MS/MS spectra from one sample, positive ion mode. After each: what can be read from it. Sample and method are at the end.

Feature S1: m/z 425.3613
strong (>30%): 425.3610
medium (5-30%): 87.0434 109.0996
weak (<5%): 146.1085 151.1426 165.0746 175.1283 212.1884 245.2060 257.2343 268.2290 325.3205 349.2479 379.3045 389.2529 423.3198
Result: Ion formula probably C26H49O4+. A better scan would help confirm this. RT = 513 s

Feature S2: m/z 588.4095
strong (>30%): 227.2000 [C14H27O2+]
medium (5-30%): 89.0567 95.0837 117.0885 123.1137 228.2039 255.2289 585.4333 585.9126 586.4080 586.4476
weak (<5%): 76.0787 465.3921 [C29H53O4+]
Result: Ion formula probably C31H58NO9+. RT = 514 s

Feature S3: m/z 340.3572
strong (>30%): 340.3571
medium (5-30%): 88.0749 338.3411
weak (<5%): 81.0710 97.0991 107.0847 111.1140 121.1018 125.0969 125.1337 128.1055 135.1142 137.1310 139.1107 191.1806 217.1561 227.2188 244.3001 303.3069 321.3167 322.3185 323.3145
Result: Ion formula probably C22H46NO+. A better scan would help confirm this. RT = 514 s

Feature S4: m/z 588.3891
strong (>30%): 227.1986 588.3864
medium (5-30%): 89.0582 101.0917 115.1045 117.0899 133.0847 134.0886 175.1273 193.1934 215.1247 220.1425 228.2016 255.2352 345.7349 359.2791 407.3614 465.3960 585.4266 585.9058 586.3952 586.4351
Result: Ion formula probably C34H54NO7+. A better scan would help confirm this. RT = 514 s

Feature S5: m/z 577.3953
strong (>30%): 227.1998 [C14H27O2+]
medium (5-30%): 81.0304 99.0772 117.0569 117.0919 144.1030 172.1427 198.1118 228.2044 255.2405 299.2858 301.2102 336.8302 408.9845 574.8276 575.4047 577.4011
weak (<5%): 131.0931 160.1281 389.2216 558.4752 560.4648
Result: Ion formula probably C30H57O10+. A better scan would help confirm this. RT = 515 s.
Possible structures for C30H56O10 [M+H]+ (probability): C=C(C)C(=O)OCCOCCOCCOCCOCCOCCOCCOC(=O)CCCCCCCCCCC, p=10%; CCCCCCCCCCCC(O)CC(=O)OC(CCCCCCC)CC(=O)OC1OC(CO)C(O)C(O)C1O, p=7%; CCCCCCCCCCCC(CC(=O)OC(=O)CC(O)CCCCCCC)OC1OC(CO)C(O)C(O)C1O, p=7%; CCCCCCCCCCCC(CC(=O)OC(CCCCCCC)CC(=O)O)OC1OC(CO)C(O)C(O)C1O, p=4%; none of these, p=72%

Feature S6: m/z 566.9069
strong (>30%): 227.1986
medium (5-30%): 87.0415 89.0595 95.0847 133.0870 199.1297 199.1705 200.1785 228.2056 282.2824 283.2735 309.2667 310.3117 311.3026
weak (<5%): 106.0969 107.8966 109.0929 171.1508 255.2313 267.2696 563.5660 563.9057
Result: Low-mass fragments fit 95.0847 C7H11+, 89.0595 C4H9O2+. RT = 515 s

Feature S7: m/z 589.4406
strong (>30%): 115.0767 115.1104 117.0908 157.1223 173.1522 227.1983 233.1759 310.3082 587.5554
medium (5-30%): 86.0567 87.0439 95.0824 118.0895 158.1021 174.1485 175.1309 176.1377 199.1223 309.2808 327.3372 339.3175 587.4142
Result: Low-mass fragments fit 157.1223 C9H17O2+, 87.0439 C4H7O2+. RT = 517 s

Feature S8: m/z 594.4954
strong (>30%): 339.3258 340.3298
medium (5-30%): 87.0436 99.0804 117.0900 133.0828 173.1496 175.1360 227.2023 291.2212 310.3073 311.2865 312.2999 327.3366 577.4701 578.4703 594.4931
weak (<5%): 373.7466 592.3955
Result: Likely formula C32H64O8 ([M+NH4]+, ion C32H68NO8+). Some main peaks are unassigned, so the spectrum may be mixed. RT = 519 s

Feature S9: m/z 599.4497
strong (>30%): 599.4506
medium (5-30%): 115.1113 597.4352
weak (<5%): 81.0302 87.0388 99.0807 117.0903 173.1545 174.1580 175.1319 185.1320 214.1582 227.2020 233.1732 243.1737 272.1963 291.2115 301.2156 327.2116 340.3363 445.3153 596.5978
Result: Ion formula probably C32H64NaO8+. Another ion of the same compound would help confirm this. RT = 519 s

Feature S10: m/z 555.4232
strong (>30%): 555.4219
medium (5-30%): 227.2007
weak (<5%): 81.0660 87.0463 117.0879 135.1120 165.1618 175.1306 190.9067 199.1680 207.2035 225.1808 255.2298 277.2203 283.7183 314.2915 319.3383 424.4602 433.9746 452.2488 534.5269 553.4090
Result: Ion formula probably C30H60NaO7+. RT = 519 s

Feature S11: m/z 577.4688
strong (>30%): 227.1998 [C14H27O2+] 339.3234 [C22H43O2+]
medium (5-30%): 85.0979 99.0802 [C6H11O+] 117.0887 176.1364 199.1693 [C12H23O2+] 200.1676 215.1406 218.1543 228.2010 233.1748 [C12H25O4+] 252.2777 283.2661 293.2164 311.2947 [C20H39O2+] 312.2968 340.3313 405.1994 574.8969 575.3777 575.4911
Result: Ion formula probably C32H65O8+. RT = 520 s

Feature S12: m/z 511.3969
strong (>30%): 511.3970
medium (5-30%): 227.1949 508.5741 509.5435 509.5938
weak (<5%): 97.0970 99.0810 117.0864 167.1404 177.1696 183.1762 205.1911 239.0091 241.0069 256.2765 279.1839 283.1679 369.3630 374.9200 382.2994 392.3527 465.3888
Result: Ion formula probably C28H56NaO6+. RT = 520 s

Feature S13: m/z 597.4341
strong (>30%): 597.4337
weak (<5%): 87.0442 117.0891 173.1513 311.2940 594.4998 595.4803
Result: Ion formula probably C32H62NaO8+. Another ion of the same compound would help confirm this. RT = 521 s

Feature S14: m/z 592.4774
strong (>30%): 199.1684 [C12H23O2+] 227.1995 [C14H27O2+] 592.4799 [C32H66NO8+ (precursor)]
medium (5-30%): 101.0954 [C6H13O+] 115.1078 117.0905 [C6H13O2+] 175.1312 200.1719 228.2018 255.2218 273.1649 310.3065 311.2968 312.2937 327.3416 339.3274 575.4538 [C32H63O8+ (NH3 lost)] 588.8771 589.3748
weak (<5%): 173.1511 199.1407 233.1720
Result: Ion formula probably C32H66NO8+. Another ion of the same compound would help confirm this. RT = 521 s

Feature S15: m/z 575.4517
strong (>30%): 171.1375 [C10H19O2+] 199.1697 [C12H23O2+] 227.1990 [C14H27O2+]
medium (5-30%): 117.0880 172.1402 175.1327 [C9H19O3+] 200.1702 228.2026 255.2346 256.2379 311.2942 [C20H39O2+] 339.3240 [C22H43O2+] 573.3577
weak (<5%): 199.1307 573.4218
Result: [M+H]+ of C32H62O8; a weak lead is CCCCCCCCCCCC(=O)OCCOCCOCCOCCOCCOC(=O)CCCCCCCCC or something close to it. Likely class: Glycerolipids. RT = 522 s.
Possible structures for C32H62O8 [M+H]+ (probability): CCCCCCCCCCCC(=O)OCCOCCOCCOCCOCCOC(=O)CCCCCCCCC, p=69%; none of these, p=31%

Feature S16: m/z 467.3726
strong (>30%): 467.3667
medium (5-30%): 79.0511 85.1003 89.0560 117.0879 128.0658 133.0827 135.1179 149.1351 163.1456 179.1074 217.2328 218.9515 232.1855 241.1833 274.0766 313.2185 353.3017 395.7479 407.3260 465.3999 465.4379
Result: Ion formula probably C26H52NaO5+. Another ion of the same compound would help confirm this. RT = 522 s

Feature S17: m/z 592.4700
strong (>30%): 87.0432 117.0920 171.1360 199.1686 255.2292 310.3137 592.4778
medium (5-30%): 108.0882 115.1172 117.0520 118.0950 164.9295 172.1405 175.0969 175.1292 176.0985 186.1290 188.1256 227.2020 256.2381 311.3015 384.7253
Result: Low-mass fragments fit 87.0432 C4H7O2+. RT = 524 s

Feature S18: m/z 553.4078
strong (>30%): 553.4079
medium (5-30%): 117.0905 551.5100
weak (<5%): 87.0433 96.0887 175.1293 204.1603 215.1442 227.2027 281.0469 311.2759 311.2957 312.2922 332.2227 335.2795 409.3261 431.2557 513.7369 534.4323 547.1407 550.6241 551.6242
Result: Ion formula probably C30H58NaO7+. A better scan would help confirm this. RT = 524 s

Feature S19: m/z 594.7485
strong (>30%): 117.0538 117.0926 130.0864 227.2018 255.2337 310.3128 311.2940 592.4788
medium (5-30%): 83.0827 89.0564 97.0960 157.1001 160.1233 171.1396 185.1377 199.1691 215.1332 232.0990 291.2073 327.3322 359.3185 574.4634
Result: Low-mass fragments fit 157.1001 C12H13+, 130.0864 C6H12NO2+, 117.0538 C5H9O3+. RT = 525 s

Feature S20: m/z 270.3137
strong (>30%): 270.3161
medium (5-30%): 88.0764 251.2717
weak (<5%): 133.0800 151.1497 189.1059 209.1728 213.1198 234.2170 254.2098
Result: Ion formula probably C18H40N+. A better scan would help confirm this. RT = 525 s

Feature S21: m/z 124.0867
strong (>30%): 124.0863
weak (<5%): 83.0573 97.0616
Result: The ion is C6H10N3+. A better scan would help confirm this. RT = 527 s

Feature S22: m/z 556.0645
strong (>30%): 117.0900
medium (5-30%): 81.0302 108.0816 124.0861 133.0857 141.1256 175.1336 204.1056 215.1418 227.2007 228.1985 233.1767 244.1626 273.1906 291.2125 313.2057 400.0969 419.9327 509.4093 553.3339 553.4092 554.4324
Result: Low-mass fragments fit 124.0861 C6H10N3+. RT = 530 s

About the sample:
Species: Homo sapiens
MS platform: maXis impact HD
This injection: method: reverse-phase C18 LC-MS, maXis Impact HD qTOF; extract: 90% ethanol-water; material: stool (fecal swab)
Dataset: American Gut Phase 1 - Metabolomics
MassIVE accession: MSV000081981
